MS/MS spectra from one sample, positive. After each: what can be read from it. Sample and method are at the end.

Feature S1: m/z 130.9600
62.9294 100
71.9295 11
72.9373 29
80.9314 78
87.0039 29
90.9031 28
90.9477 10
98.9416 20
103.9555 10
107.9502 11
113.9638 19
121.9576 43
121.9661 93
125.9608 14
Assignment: Likely inorganic or metal-containing ion. Confidence 0.80. Eluted at 6.1 min.

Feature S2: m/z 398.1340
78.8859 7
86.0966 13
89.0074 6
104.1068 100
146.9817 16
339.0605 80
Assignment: Neutral losses: C3H9N to 339.0605. By mass alone: 104.1068 C5H14NO+, 86.0966 C5H12N+. Eluted at 2.1 min.

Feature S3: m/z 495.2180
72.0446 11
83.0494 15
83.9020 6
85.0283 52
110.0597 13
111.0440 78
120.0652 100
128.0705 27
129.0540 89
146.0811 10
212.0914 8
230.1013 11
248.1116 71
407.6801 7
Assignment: Assigned ions: 129.0540 C6H9O3+, 120.0652 C4H10NO3+. Ion formula probably C20H35N2O12+. Confidence 0.56. Eluted at 3.1 min.

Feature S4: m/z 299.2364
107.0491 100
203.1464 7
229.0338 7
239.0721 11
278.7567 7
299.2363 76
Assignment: Composition C21H31O+; not identified further. A better scan would help confirm this. Confidence 0.98. Eluted at 3.5 min.
Structure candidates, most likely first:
5beta-pregnan-3,20-dione, CC(=O)C1CCC2C3CCC4CC(=O)CCC4(C)C3CCC12C as [M+H-H2O]+ 41%
CC(=O)C1CCC2C3C=CC4=CCCCC4(C)C3CCC12C as [M+H]+ 10%
something else 49%

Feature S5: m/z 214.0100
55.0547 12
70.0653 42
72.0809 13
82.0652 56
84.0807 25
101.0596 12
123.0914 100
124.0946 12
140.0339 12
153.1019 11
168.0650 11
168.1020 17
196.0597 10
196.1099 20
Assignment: Unassigned. Eluted at 0.3 min.

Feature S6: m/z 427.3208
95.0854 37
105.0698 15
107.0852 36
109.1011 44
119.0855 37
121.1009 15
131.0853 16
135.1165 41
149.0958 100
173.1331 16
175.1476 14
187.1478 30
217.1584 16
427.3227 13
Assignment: Peaks explained: 149.0958 C10H13O+, 135.1165 C10H15+, 109.1011 C8H13+, 95.0854 C7H11+. Ion C28H43O3+, likely [M+H]+ of C28H42O3; structure open. Confidence 0.73. Eluted at 4.9 min.

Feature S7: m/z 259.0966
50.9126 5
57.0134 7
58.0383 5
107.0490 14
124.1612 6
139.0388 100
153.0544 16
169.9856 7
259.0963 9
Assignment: Main product ions: 153.0544 C8H9O3+, 139.0388 C7H7O3+. Ion C15H15O4+, likely [M+H]+ of C15H14O4; structure open. Confidence 0.88. Eluted at 3.5 min.
Structure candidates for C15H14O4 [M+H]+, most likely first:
Apigeniflavan, Oc1ccc(C2CCc3c(O)cc(O)cc3O2)cc1 13%
5'-Hydroxyequol, Oc1ccc(C2COc3cc(O)cc(O)c3C2)cc1 11%
something else 76%

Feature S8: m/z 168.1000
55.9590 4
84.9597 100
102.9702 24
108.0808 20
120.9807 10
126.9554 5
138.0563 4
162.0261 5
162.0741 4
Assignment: Ion formula probably C9H14NO2+. Some main peaks are unassigned, so the spectrum may be mixed. Eluted at 3.7 min.

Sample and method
Organism or sample type: Rattus
Acquired on: Q Exactive
Preparation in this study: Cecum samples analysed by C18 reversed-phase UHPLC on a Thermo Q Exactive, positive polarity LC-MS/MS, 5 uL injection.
Material: cecum
Method: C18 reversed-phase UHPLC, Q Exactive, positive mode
Title: SEED - Rat Cecum
Tags: SEED, CMI, rat, cecum
Accession: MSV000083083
